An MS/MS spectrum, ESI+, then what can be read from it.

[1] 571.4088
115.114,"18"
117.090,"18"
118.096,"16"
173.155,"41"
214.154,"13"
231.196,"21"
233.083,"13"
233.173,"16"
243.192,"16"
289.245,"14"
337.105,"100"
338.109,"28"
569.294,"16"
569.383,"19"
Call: By mass alone: 173.155 C10H21O2+, 118.096 C4H12N3O+. RT 8.8 min.

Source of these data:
Organism: Homo sapiens
Acquired on: maXis (Bruker Daltonics maXis series)
Preparation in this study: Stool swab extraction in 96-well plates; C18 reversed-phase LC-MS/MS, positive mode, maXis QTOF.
Material: human stool
Project: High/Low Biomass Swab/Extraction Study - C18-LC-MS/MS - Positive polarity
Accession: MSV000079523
